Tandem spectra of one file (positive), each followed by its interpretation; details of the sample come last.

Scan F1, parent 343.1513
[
105.034, 19 C7H5O+ benzoyl
118.156, 2
139.112, 3
149.064, 2
157.078, 4
158.042, 3
163.075, 100 C10H11O2+
164.065, 6
164.081, 11
185.079, 2
233.089, 2
263.330, 2
323.197, 3
339.216, 3
]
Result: Likely Di(propylene glycol) dibenzoate, CC(COCC(C)OC(=O)c1ccccc1)OC(=O)c1ccccc1 (C20H22O5, [M+H]+). This scan alone may not settle the call. Observed at 52 s.
Structure candidates for C20H22O5 [M+H]+, most likely first: Di(propylene glycol) dibenzoate, CC(COCC(C)OC(=O)c1ccccc1)OC(=O)c1ccccc1 (76%) | 3-(3-benzoyloxypropoxy)propyl benzoate, O=C(OCCCOCCCOC(=O)c1ccccc1)c1ccccc1 (6%) | 2-(2-benzoyloxypropoxy)propyl benzoate, CC(COC(=O)c1ccccc1)OCC(C)OC(=O)c1ccccc1 (5%) | something else (13%)

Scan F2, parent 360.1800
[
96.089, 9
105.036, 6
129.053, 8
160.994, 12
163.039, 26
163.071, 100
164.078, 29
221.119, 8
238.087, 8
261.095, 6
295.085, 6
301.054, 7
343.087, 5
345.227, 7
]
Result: The ion is C20H26NO5+. This scan alone may not settle the call. Some main peaks are unassigned, so the spectrum may be mixed. Observed at 60 s.

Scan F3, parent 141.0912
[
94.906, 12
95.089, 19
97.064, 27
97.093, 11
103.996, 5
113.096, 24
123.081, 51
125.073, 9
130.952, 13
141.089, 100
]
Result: Losses from the precursor: H2O to 123.081, CO to 113.096. Ranked ion formulas (unconfirmed): C8H13O2+ (46% of fragment height). Assuming C8H13O2+: fragments: 123.081 C8H11O+, 113.096 C7H13O+, 97.064 C6H9O+. Observed at 100 s.

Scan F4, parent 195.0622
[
105.030, 16 C5H6NaO+ (loss of C3H6O3)
117.032, 11 C6H6NaO+ (loss of C2H6O3)
137.059, 10
165.999, 8
177.113, 8
195.063, 100 precursor
]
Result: Tentative composition C8H12NaO4+. Observed at 104 s.

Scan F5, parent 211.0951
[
89.060, 11 C4H9O2+
105.034, 65 C7H5O+ benzoyl
144.997, 11
149.037, 28
149.061, 100 C9H9O2+ (loss of C2H6O2)
150.066, 35
151.072, 10
167.036, 11 C8H7O4+ (loss of C3H8)
171.104, 11
178.074, 11
191.040, 8
195.096, 14
195.120, 14
209.076, 18
]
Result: Likely 2-(2-Hydroxyethoxy)ethyl benzoate, O=C(OCCOCCO)c1ccccc1 (C11H14O4, [M+H]+). Class: Benzene and substituted derivatives. This scan alone may not settle the call. Observed at 50 s.
Structure candidates for C11H14O4 [M+H]+, most likely first: 2-(2-Hydroxyethoxy)ethyl benzoate, O=C(OCCOCCO)c1ccccc1 (77%) | something else (23%)

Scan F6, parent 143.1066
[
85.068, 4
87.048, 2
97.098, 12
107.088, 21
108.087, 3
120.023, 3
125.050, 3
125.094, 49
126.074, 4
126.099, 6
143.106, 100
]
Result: The ion is C8H15O2+. This scan alone may not settle the call. Observed at 82 s.

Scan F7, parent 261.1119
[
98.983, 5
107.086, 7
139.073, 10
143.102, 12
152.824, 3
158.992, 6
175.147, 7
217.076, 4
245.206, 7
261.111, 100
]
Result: Tentative composition C13H18NaO4+. This ion alone may not settle the call. Observed at 86 s.

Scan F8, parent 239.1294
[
105.033, 21 C7H5O+
108.047, 24
117.092, 10 C6H13O2+
163.030, 14
163.046, 10
163.076, 100 C10H11O2+ (loss of C3H8O2)
165.095, 11
181.065, 14
239.133, 26
]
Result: Likely formula C13H18O4 ([M+H]+, ion C13H19O4+). Class: Benzene and substituted derivatives. This scan alone may not settle the call. Observed at 95 s.
Structure candidates for C13H18O4 [M+H]+, most likely first: 1-(2-hydroxypropoxy)propan-2-yl benzoate, CC(O)COCC(C)OC(=O)c1ccccc1 (29%) | 3-(3-hydroxypropoxy)propyl benzoate, O=C(OCCCOCCCO)c1ccccc1 (10%) | 2-(2-hydroxypropoxy)propyl benzoate, CC(O)COC(C)COC(=O)c1ccccc1 (5%) | 1-(1-hydroxypropan-2-yloxy)propan-2-yl benzoate, CC(CO)OCC(C)OC(=O)c1ccccc1 (5%) | 2-(1-hydroxypropan-2-yloxy)propyl benzoate, CC(CO)OC(C)COC(=O)c1ccccc1 (3%) | something else (48%)

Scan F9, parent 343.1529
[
105.015, 2
105.034, 11 C7H5O+
106.039, 2
132.105, 2
162.974, 2
163.000, 3
163.075, 100 C10H11O2+
164.070, 7
181.084, 8
182.071, 2
183.098, 16
184.075, 3
283.002, 2
341.181, 2
]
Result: Tentatively Di(propylene glycol) dibenzoate, CC(COCC(C)OC(=O)c1ccccc1)OC(=O)c1ccccc1 (C20H22O5, [M+H]+). Class: Benzene and substituted derivatives. Observed at 99 s.
Structure candidates for C20H22O5 [M+H]+, most likely first: Di(propylene glycol) dibenzoate, CC(COCC(C)OC(=O)c1ccccc1)OC(=O)c1ccccc1 (55%) | 2-(2-benzoyloxypropoxy)propyl benzoate, CC(COC(=O)c1ccccc1)OCC(C)OC(=O)c1ccccc1 (20%) | 3-(3-benzoyloxypropoxy)propyl benzoate, O=C(OCCCOCCCOC(=O)c1ccccc1)c1ccccc1 (6%) | 2-(1-benzoyloxypropan-2-yloxy)propyl benzoate, CC(COC(=O)c1ccccc1)OC(C)COC(=O)c1ccccc1 (6%) | something else (13%)

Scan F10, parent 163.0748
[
98.974, 4
105.035, 23 C7H5O+ (loss of C3H6O)
156.898, 2
163.076, 100 precursor
]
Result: Tentative composition C10H11O2+. Observed at 58 s.
Structure candidates for C10H10O2 [M+H]+, most likely first: 1-(7-methoxycyclohepta-1,3,4,6-tetraen-1-yl)ethanone, COC1=CC=C=CC=C1C(C)=O (21%) | Benzoylacetone, CC(=O)CC(=O)c1ccccc1 (8%) | Allyl benzoate, C=CCOC(=O)c1ccccc1 (8%) | something else (63%)

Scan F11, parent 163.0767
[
105.034, 69 C7H5O+ (loss of C3H6O)
127.055, 20 C10H7+ (loss of 2 H2O)
147.056, 19
163.076, 100 precursor
]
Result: Likely formula C10H10O2 ([M+H]+, ion C10H11O2+). This scan alone may not settle the call. Observed at 55 s.
Structure candidates for C10H10O2 [M+H]+, most likely first: Allyl benzoate, C=CCOC(=O)c1ccccc1 (18%) | Benzoylacetone, CC(=O)CC(=O)c1ccccc1 (8%) | 1-(7-methoxycyclohepta-1,3,4,6-tetraen-1-yl)ethanone, COC1=CC=C=CC=C1C(C)=O (5%) | something else (69%)

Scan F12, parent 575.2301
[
228.083, 13
233.079, 13
250.915, 10
261.105, 64
263.128, 10
329.199, 11 C17H29O6+
337.015, 10
337.104, 55
338.092, 12
338.124, 14
340.228, 10
365.074, 10
365.135, 100
366.140, 23
]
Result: Tentative composition C31H36NaO9+. This scan alone may not settle the call. Observed at 97 s.

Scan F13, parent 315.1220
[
105.036, 10
149.060, 100 C9H9O2+
150.037, 1
150.061, 13
151.071, 2
157.084, 4
207.070, 1
286.099, 1
304.176, 1
]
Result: Likely Diethylene glycol dibenzoate, O=C(OCCOCCOC(=O)c1ccccc1)c1ccccc1 (C18H18O5, [M+H]+). This scan alone may not settle the call. Observed at 51 s.
Structure candidates for C18H18O5 [M+H]+, most likely first: Diethylene glycol dibenzoate, O=C(OCCOCCOC(=O)c1ccccc1)c1ccccc1 (86%) | something else (14%)

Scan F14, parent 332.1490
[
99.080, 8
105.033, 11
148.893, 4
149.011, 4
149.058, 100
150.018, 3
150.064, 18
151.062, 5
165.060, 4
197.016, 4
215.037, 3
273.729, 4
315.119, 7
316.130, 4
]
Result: The ion is C18H22NO5+. This scan alone may not settle the call. Some main peaks are unassigned, so the spectrum may be mixed. Observed at 52 s.

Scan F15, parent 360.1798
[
105.029, 12
163.024, 18
163.075, 100 C10H11O2+
164.047, 8
164.073, 16
180.058, 8
227.180, 12 C17H23+
235.037, 9
237.109, 15
295.090, 10
313.065, 8
325.222, 10
339.047, 7
358.140, 11
]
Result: [M+NH4]+ of C20H22O5; a weak lead is Di(propylene glycol) dibenzoate, CC(COCC(C)OC(=O)c1ccccc1)OC(=O)c1ccccc1 or something close to it. This scan alone may not settle the call. Observed at 97 s.
Structure candidates for C20H22O5 [M+NH4]+, most likely first: Di(propylene glycol) dibenzoate, CC(COCC(C)OC(=O)c1ccccc1)OC(=O)c1ccccc1 (26%) | 2-(2-benzoyloxypropoxy)propyl benzoate, CC(COC(=O)c1ccccc1)OCC(C)OC(=O)c1ccccc1 (9%) | 2-(1-benzoyloxypropan-2-yloxy)propyl benzoate, CC(COC(=O)c1ccccc1)OC(C)COC(=O)c1ccccc1 (8%) | 3-(3-benzoyloxypropoxy)propyl benzoate, O=C(OCCCOCCCOC(=O)c1ccccc1)c1ccccc1 (6%) | something else (51%)

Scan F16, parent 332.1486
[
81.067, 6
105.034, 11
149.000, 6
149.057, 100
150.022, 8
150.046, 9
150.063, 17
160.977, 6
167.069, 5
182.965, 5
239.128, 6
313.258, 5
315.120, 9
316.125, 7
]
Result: The ion is C18H22NO5+. This scan alone may not settle the call. Some main peaks are unassigned, so the spectrum may be mixed. Observed at 85 s.

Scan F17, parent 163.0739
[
104.981, 9
104.986, 14
105.033, 64 C7H5O+ (loss of C3H6O)
163.076, 100 precursor
]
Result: Likely formula C10H10O2 ([M+H]+, ion C10H11O2+). This scan alone may not settle the call. Observed at 92 s.
Structure candidates for C10H10O2 [M+H]+, most likely first: Benzoylacetone, CC(=O)CC(=O)c1ccccc1 (28%) | 2-ethyl-4-ethynyl-4-hydroxycyclohexa-2,5-dien-1-one, C#CC1(O)C=CC(=O)C(CC)=C1 (13%) | Allyl benzoate, C=CCOC(=O)c1ccccc1 (9%) | something else (50%)

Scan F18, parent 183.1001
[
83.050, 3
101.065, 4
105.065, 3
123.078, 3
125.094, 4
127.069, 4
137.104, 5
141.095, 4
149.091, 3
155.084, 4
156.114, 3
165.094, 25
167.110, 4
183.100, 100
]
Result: The ion is C10H15O3+. This scan alone may not settle the call. Observed at 114 s.

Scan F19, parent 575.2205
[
160.994, 7 CH5O9+
181.080, 7
233.068, 13 C9H13O7+
261.022, 9
261.117, 33
313.044, 8
336.989, 11
337.098, 77
338.098, 11
363.038, 9
365.133, 100 C20H22NaO5+
366.108, 13
366.142, 19
533.998, 7
]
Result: Likely formula C31H36O9 ([M+Na]+, ion C31H36NaO9+). This scan alone may not settle the call. Observed at 95 s.

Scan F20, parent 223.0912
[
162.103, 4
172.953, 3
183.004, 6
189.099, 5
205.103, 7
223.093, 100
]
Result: Tentative composition C10H16NaO4+. This scan alone may not settle the call. Observed at 110 s.

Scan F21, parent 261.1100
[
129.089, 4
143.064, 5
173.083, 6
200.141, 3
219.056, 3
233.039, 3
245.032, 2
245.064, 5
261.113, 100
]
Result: Tentative composition C15H17O4+. This scan alone may not settle the call. Observed at 53 s.

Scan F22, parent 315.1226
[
105.034, 12 C7H5O+ benzoyl
106.035, 2
149.022, 7 C8H5O3+
149.060, 100 C9H9O2+
150.062, 11
151.060, 3
157.078, 1
184.107, 2
291.048, 1
]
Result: Likely Diethylene glycol dibenzoate, O=C(OCCOCCOC(=O)c1ccccc1)c1ccccc1 (C18H18O5, [M+H]+). Observed at 85 s.
Structure candidates for C18H18O5 [M+H]+, most likely first: Diethylene glycol dibenzoate, O=C(OCCOCCOC(=O)c1ccccc1)c1ccccc1 (84%) | something else (16%)

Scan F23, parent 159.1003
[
81.068, 12
83.029, 11
95.083, 30
97.067, 34 C6H9O+ (loss of C2H6O2)
97.969, 10
98.050, 15
113.100, 26
141.091, 100 C8H13O2+ (loss of H2O)
159.100, 25 precursor
]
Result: Likely formula C8H14O3 ([M+H]+, ion C8H15O3+). This scan alone may not settle the call. Observed at 96 s.

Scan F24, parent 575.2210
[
229.993, 13
232.973, 9
233.076, 12 C11H14NaO4+
261.112, 54
262.111, 15
337.102, 93 C18H18NaO5+
337.205, 10 C19H29O5+
338.062, 16
338.092, 9
357.170, 8
365.138, 100
366.098, 16
366.139, 26
530.375, 9
]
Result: Likely formula C31H36O9 ([M+Na]+, ion C31H36NaO9+). Observed at 53 s.

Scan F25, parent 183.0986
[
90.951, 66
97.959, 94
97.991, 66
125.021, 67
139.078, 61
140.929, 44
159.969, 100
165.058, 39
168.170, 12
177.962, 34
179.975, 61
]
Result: Reads as inorganic or metal-containing ion. This scan alone may not settle the call. Observed at 71 s.

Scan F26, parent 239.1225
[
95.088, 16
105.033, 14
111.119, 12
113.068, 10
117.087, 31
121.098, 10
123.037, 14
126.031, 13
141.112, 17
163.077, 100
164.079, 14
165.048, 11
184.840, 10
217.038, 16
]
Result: Tentative composition C11H20NaO4+. This scan alone may not settle the call. Some main peaks are unassigned, so the spectrum may be mixed. Observed at 64 s.

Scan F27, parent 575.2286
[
142.915, 4
182.992, 5
233.077, 22 C11H14NaO4+
261.110, 17
262.112, 7
277.097, 4
337.106, 62
338.045, 5
338.110, 11
365.077, 15
365.134, 100 C20H22NaO5+
366.124, 17
366.144, 18
492.594, 4
]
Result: Likely formula C31H36O9 ([M+Na]+, ion C31H36NaO9+). This scan alone may not settle the call. Observed at 64 s.

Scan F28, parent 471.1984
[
211.037, 5
230.082, 5
233.070, 7
240.970, 5
261.070, 5
261.109, 21 C13H18NaO4+
293.125, 4
326.026, 5
337.106, 100 C18H18NaO5+
338.044, 4
338.099, 16
339.100, 4
365.146, 4
367.216, 4
]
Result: Tentative composition C24H32NaO8+. Observed at 59 s.

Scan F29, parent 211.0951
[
85.103, 7
95.083, 9
105.031, 33
148.996, 10
149.014, 12
149.060, 100 C9H9O2+ (loss of C2H6O2)
150.070, 14
165.054, 6 C9H9O3+ (loss of C2H6O)
171.033, 5
179.003, 6
181.026, 7
193.097, 8
195.167, 7
211.097, 41 precursor
]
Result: Likely 2-(2-Hydroxyethoxy)ethyl benzoate, O=C(OCCOCCO)c1ccccc1 (C11H14O4, [M+H]+). Class: Benzene and substituted derivatives. This scan alone may not settle the call. Observed at 103 s.
Structure candidates for C11H14O4 [M+H]+, most likely first: 2-(2-Hydroxyethoxy)ethyl benzoate, O=C(OCCOCCO)c1ccccc1 (77%) | something else (23%)

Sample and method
Source: Homo sapiens
Acquired on: maXis
Sample metadata: treatment: decomposition of donor body outdoors; extract: 80% methanol; clinical group: deceased; material: skin swab; method: reverse phase C18, positive ESI, maXis II
Data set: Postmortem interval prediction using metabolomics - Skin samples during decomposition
